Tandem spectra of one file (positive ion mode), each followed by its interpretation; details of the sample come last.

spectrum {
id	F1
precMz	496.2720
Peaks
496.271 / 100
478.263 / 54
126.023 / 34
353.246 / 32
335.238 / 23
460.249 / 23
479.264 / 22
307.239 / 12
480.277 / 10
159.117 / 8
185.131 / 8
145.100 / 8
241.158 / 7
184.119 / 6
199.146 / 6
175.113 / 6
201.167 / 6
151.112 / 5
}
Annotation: Ion formula C26H42NO6S+; adduct and structure open. Class: Steroids and steroid derivatives. Eluted at 330 s.
Annotated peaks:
  145.100 C11H13+
  159.117 C12H15+
  185.131 C14H17+
  199.146 C15H19+
  201.167 C12H25S+
  241.158 C17H21O+
  307.239 C23H31+
  335.238 C21H35OS+
  460.249 C26H38NO4S+ (2 H2O lost)
  496.271 precursor
Chance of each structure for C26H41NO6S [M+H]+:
  CC(CCC(=O)NCCS(=O)(=O)O)C1CCC2C3CCC4CC(=O)CCC4(C)C3=CC(O)C12C (in silico): 0.09
  CC(CCC(=O)NCCS(=O)(=O)O)C1CCC2C3=C(C(=O)CC21C)C1(C)CCC(O)CC1CC3 (in silico): 0.03
  not listed: 0.88

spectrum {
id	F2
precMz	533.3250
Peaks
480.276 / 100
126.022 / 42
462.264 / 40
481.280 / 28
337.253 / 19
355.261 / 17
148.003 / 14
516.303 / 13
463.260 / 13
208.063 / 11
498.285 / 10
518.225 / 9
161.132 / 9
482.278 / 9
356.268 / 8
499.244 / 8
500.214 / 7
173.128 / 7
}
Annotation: Tentatively taurohyocholic acid, CC(CCC(=O)NCCS(=O)(=O)O)C1CCC2C3C(O)C(O)C4CC(O)CCC4(C)C3CCC12C or a related isomer (C26H45NO7S, [M+NH4]+). Class: Steroids and steroid derivatives. Eluted at 323 s.
Annotated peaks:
  126.022 C2H8NO3S+
  161.132 C12H17+
  173.128 C8H17N2O2+
  208.063 C7H14NO4S+
  355.261 C24H35O2+
  462.264 C26H40NO4S+ (H9NO3 lost)
  463.260 C25H39N2O4S+ (CH10O3 lost)
  480.276 C26H42NO5S+ (2 H2O + NH3 lost)
  498.285 C26H44NO6S+ (H2O + NH3 lost)
Chance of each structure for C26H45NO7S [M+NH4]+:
  taurohyocholic acid, CC(CCC(=O)NCCS(=O)(=O)O)C1CCC2C3C(O)C(O)C4CC(O)CCC4(C)C3CCC12C: 0.14
  not listed: 0.86

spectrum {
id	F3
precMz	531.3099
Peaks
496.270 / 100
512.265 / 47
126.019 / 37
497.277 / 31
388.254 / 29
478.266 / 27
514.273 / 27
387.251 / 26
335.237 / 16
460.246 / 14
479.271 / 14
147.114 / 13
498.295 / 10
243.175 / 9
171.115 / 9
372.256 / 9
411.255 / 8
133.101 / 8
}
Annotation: C26H47N2O7S+; most likely C26H43NO7S as [M+NH4]+. No structure assigned. Class: Steroids and steroid derivatives. Eluted at 337 s.
Annotated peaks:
  133.101 C10H13+
  171.115 C13H15+
  243.175 C14H27OS+
  411.255 C23H39O4S+
  496.270 C26H42NO6S+ (H2O + NH3 lost)
  497.277 C26H43NO6S+•
Chance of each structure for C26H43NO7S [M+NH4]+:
  7-oxo-taurodeoxycholate, CC(CCC(=O)NCCS(=O)(=O)O)C1CCC2C3C(=O)CC4CC(O)CCC4(C)C3CC(O)C12C: 0.22
  not listed: 0.78

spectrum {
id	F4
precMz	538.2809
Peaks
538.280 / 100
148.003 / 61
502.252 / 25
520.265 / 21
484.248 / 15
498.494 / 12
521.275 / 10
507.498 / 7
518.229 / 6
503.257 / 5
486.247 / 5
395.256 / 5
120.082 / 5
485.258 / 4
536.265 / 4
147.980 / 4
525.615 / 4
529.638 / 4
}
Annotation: C26H45NNaO7S+; most likely C26H45NO7S as [M+Na]+. No structure assigned. Class: Steroids and steroid derivatives. Eluted at 322 s.
Annotated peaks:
  120.082 C5H14NS+
  520.265 C26H43NNaO6S+ (H2O lost)
  521.275 C26H44NNaO6S+•
  538.280 precursor

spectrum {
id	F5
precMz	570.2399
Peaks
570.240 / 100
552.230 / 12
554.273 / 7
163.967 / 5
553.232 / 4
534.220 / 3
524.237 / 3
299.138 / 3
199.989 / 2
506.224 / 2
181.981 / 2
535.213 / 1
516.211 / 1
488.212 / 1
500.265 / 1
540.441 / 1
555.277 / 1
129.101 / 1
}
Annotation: Precursor loses H2O to 552.230, CH2O2 + H2O to 506.224. No confident formula. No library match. Eluted at 332 s.

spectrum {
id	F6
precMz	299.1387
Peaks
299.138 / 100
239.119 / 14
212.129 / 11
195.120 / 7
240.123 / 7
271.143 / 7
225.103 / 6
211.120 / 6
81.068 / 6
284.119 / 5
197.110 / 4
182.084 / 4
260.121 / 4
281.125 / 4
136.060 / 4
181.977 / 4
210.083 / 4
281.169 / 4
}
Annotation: C17H19N2O3+; most likely C17H18N2O3 as [M+H]+. No structure assigned. Eluted at 320 s.

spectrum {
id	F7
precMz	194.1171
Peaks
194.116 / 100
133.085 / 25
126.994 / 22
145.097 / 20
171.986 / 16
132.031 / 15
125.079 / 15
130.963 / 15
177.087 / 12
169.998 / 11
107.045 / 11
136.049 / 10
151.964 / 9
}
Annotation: Best ion formula, uncertain: C11H16NO2+. A better scan would help confirm this. Eluted at 329 s.

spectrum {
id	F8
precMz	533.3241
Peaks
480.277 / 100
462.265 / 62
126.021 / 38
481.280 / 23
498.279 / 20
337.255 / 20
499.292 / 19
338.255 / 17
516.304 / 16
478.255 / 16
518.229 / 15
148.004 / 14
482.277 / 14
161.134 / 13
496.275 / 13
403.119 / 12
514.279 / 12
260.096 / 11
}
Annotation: Tentatively Taurocholic acid, CC(CCC(=O)NCCS(=O)(=O)O)C1CCC2C3C(O)CC4CC(O)CCC4(C)C3CC(O)C12C or a related isomer (C26H45NO7S, [M+NH4]+). Class: Steroids and steroid derivatives. Eluted at 322 s.
Annotated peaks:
  126.021 C2H8NO3S+
  148.004 C4H6NO3S+
  161.134 C9H21S+
  260.096 C14H16N2OS+•
  338.255 C19H34N2O3+•
  462.265 C26H40NO4S+ (H9NO3 lost)
  480.277 C26H42NO5S+ (2 H2O + NH3 lost)
  482.277 C25H42N2O5S+•
  499.292 C26H45NO6S+•

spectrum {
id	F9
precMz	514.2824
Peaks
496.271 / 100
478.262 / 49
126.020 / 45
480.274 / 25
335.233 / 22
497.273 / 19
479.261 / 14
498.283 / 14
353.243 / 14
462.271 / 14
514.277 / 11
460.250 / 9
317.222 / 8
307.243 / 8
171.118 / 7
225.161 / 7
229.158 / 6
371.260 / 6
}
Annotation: C26H44NO7S+; most likely C26H43NO7S as [M+H]+. No structure assigned. Class: Steroids and steroid derivatives. Eluted at 333 s.
Annotated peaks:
  225.161 C17H21+
  229.158 C16H21O+
  307.243 C20H35S+
  335.233 C24H31O+
  353.243 C24H33O2+
  371.260 C21H39O3S+
  460.250 C26H38NO4S+ (3 H2O lost)
  478.262 C26H40NO5S+ (2 H2O lost)
  496.271 C26H42NO6S+ (H2O lost)
  514.277 precursor
Chance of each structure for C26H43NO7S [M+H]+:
  CC(CCC(=O)NCCS(=O)(=O)O)C1CCC2C3C(=O)C(O)C4CC(O)CCC4(C)C3CCC12C (in silico): 0.11
  7-oxo-taurodeoxycholate, CC(CCC(=O)NCCS(=O)(=O)O)C1CCC2C3C(=O)CC4CC(O)CCC4(C)C3CC(O)C12C: 0.09
  not listed: 0.80

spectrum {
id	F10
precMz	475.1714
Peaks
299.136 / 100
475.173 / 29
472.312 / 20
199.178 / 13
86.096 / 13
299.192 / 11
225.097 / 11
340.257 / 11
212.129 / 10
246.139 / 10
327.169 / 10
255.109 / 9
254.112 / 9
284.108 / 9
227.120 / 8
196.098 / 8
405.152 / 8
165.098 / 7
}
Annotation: Precursor loses C6H8O6 to 299.136. Small ions: 86.096 C5H12N+. No confident formula. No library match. Eluted at 314 s.

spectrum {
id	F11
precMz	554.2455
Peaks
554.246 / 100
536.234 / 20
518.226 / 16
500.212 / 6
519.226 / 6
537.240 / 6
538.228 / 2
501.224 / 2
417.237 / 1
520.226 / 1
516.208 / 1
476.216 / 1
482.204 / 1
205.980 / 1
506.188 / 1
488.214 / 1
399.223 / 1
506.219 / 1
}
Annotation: Precursor loses H2O to 536.234, 3 H2O to 500.212. No confident formula. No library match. Eluted at 319 s.

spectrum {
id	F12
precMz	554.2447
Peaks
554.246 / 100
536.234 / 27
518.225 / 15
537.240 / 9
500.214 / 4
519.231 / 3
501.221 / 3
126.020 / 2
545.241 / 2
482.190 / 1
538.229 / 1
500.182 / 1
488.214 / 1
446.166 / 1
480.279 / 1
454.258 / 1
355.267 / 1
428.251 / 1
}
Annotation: Precursor loses H2O to 536.234, 2 H2O to 518.225. No confident formula. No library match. Eluted at 325 s.

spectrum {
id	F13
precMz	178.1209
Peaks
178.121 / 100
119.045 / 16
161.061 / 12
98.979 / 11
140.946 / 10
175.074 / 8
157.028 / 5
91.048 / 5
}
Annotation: Ion formula C11H16NO+; adduct and structure open. A better scan would help confirm this. Eluted at 319 s.

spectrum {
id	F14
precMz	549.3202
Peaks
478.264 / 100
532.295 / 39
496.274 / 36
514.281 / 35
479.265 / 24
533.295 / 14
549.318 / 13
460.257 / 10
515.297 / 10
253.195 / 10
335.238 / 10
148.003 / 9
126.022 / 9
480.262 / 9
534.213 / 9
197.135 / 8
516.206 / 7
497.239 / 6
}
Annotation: Best ion formula, uncertain: C26H49N2O8S+. Eluted at 331 s.
Annotated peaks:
  126.022 C2H8NO3S+
  197.135 C12H21S+
  253.195 C16H29S+
  460.257 C22H40N2O6S+•
  480.262 C22H42NO8S+ (C4H7N lost)
  514.281 C26H44NO7S+ (H2O + NH3 lost)
  533.295 C26H47NO8S+•
  549.318 precursor
Chance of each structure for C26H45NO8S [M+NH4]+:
  CC(CC(O)C(=O)NCCS(=O)(=O)O)C1CCC2C3C(O)CC4CC(O)CCC4(C)C3CC(O)C12C: 0.23
  not listed: 0.77

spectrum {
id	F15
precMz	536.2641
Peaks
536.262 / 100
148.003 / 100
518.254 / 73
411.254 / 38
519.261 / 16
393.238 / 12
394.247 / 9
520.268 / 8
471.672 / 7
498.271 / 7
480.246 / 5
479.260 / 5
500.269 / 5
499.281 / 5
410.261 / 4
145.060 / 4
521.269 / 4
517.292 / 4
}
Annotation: Tentatively CC(CCC(=O)NCCS(=O)(=O)O)C1CCC2C3C(O)CC4CC(O)CCC4(C)C3CC(=O)C12C or a related isomer (C26H43NO7S, [M+Na]+). Class: Steroids and steroid derivatives. Eluted at 336 s.
Annotated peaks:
  518.254 C26H41NNaO6S+ (H2O lost)
  519.261 C26H42NNaO6S+•
  536.262 precursor

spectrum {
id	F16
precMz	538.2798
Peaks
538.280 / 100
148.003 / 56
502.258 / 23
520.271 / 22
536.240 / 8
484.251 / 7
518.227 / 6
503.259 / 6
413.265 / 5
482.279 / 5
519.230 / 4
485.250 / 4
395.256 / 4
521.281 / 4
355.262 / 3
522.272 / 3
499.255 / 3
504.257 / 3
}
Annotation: C26H45NNaO7S+; most likely C26H45NO7S as [M+Na]+. No structure assigned. Class: Steroids and steroid derivatives. Eluted at 325 s.
Annotated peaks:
  520.271 C26H43NNaO6S+ (H2O lost)
  538.280 precursor
Chance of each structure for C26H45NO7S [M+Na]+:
  taurohyocholic acid, CC(CCC(=O)NCCS(=O)(=O)O)C1CCC2C3C(O)C(O)C4CC(O)CCC4(C)C3CCC12C: 0.30
  CC(CCC(=O)NCCS(=O)(=O)O)C1CCC2C3C(O)CC4CC(O)CCC4(C)C3C(O)CC12C: 0.04
  CC(CCC(=O)NCCS(=O)(=O)O)C1CCC2C3CC(O)C4CC(O)CCC4(C)C3CC(O)C12C: 0.04
  not listed: 0.62

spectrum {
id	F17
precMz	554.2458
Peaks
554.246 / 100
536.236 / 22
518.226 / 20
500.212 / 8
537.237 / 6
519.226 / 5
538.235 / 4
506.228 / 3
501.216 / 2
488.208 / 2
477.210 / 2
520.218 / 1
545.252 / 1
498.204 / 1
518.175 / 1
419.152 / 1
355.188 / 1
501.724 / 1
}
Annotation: Precursor loses 2 H2O to 518.226, 3 H2O to 500.212. Tentative formulas, best first: C27H35F3N3O6+, score 0.11. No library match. Eluted at 321 s.

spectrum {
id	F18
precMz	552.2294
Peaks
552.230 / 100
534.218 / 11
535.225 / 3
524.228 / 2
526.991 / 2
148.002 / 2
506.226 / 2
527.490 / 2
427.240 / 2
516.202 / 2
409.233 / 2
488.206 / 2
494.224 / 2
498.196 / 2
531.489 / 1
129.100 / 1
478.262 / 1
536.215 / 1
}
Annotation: Precursor loses H2O to 534.218, 3 H2O to 498.196. No confident formula. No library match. Eluted at 337 s.

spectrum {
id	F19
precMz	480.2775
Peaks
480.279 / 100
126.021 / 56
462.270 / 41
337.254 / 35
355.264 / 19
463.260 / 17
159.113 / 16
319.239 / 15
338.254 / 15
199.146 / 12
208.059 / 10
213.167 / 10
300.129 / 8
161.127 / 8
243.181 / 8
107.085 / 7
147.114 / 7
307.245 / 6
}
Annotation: Small ions: 107.085 C8H11+. No confident formula. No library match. Eluted at 320 s.

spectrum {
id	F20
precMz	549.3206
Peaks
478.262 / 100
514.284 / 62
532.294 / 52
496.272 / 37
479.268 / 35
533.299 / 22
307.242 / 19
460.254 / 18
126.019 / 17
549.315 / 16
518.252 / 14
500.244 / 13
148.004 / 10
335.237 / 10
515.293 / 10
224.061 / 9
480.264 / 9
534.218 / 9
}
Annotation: Best ion formula, uncertain: C26H49N2O8S+. Eluted at 330 s.
Annotated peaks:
  460.254 C22H40N2O6S+•
  478.262 C26H40NO5S+ (H9NO3 lost)
  496.272 C26H42NO6S+ (2 H2O + NH3 lost)
  514.284 C26H44NO7S+ (H2O + NH3 lost)
  532.294 C26H46NO8S+ (NH3 lost)
Chance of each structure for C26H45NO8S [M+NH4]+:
  CC(CC(O)C(=O)NCCS(=O)(=O)O)C1CCC2C3C(O)CC4CC(O)CCC4(C)C3CC(O)C12C: 0.23
  not listed: 0.77

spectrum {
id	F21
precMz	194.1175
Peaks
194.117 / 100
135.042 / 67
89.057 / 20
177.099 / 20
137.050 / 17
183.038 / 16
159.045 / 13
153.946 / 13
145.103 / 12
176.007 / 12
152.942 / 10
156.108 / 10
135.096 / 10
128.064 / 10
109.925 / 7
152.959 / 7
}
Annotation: Best ion formula, uncertain: C11H16NO2+. Eluted at 334 s.

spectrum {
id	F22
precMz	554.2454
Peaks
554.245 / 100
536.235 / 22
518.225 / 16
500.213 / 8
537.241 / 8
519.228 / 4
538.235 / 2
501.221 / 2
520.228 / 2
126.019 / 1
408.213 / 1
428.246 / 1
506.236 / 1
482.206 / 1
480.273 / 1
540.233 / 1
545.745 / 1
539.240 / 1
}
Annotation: Precursor loses H2O to 536.235, 2 H2O to 518.225, 3 H2O to 500.213. No confident formula. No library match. Eluted at 326 s.

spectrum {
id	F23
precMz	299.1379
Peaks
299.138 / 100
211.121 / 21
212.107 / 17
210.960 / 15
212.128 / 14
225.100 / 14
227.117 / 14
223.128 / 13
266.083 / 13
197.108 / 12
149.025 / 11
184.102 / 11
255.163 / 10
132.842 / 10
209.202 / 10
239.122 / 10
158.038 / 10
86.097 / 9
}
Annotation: Best ion formula, uncertain: C17H19N2O3+. Eluted at 316 s.

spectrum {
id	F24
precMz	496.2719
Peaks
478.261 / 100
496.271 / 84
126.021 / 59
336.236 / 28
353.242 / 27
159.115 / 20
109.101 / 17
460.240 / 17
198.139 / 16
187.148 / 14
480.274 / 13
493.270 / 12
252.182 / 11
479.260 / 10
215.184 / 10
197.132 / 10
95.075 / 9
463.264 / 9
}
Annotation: Best ion formula, uncertain: C26H42NO6S+. Class: Steroids and steroid derivatives. Eluted at 332 s.
Annotated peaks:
  109.101 C8H13+
  126.021 C2H8NO3S+
  159.115 C12H15+
  197.132 C15H17+
  198.139 C15H18+•
  336.236 C16H34NO6+
  478.261 C26H40NO5S+ (H2O lost)
  496.271 precursor

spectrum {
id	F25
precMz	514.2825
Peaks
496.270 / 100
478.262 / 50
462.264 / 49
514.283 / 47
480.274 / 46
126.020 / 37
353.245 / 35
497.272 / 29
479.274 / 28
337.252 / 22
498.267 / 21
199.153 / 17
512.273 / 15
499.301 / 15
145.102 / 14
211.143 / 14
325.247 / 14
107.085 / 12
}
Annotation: Best ion formula, uncertain: C26H44NO7S+. Eluted at 334 s.
Annotated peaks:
  107.085 C8H11+
  126.020 C2H8NO3S+
  353.245 C24H33O2+
  478.262 C26H40NO5S+ (2 H2O lost)
  496.270 C26H42NO6S+ (H2O lost)
  514.283 precursor

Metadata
Sample origin: Mus musculus
MS platform: maXis
Sample: health: autism spectrum disorder model
Dataset: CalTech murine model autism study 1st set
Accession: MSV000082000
